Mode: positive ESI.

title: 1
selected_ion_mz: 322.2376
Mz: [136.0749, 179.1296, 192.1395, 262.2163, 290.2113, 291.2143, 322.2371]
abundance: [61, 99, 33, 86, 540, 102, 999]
ion: ["C8H10NO+", "C11H17NO+•", null, "C17H28NO+ (loss of C2H4O2)", "C18H28NO2+ (loss of CH4O)", null, "precursor"]
Assignment: [M+H]+ of C19H31NO3; a weak lead is methyl 12-(5-hydroxy-6-methyl-2-pyridinyl)dodecanoate, COC(=O)CCCCCCCCCCCc1ccc(O)c(C)n1 or something close to it. Estimated probability 0.51. Elutes at 316 s.
Structure candidates for C19H31NO3 [M+H]+, most likely first: methyl 12-(5-hydroxy-6-methyl-2-pyridinyl)dodecanoate, COC(=O)CCCCCCCCCCCc1ccc(O)c(C)n1: 0.27 | none of these: 0.73

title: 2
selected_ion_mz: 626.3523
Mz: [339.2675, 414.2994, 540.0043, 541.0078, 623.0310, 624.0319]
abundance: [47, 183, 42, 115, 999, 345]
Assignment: Likely formula C32H51NO11 ([M+H]+, ion C32H52NO11+). Much of the strong signal is not assigned to this ion. Elutes at 317 s.

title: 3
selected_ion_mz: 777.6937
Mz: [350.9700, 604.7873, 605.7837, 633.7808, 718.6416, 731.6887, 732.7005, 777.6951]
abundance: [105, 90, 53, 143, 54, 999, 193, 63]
ion: [null, null, null, null, null, "C46H92NaO4+ (loss of CH2O2)", null, "precursor"]
Assignment: Composition C47H94NaO6+; not identified further. A better scan would help confirm this. Estimated probability 0.90. Elutes at 312 s.

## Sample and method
Sample origin: Homo sapiens
Acquired on: maXis
Preparation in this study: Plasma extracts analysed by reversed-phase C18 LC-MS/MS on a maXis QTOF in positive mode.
Material: blood plasma
Method: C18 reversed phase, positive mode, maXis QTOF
Project: ONR - Human-Plasma - QTOF
Tags: human, plasma
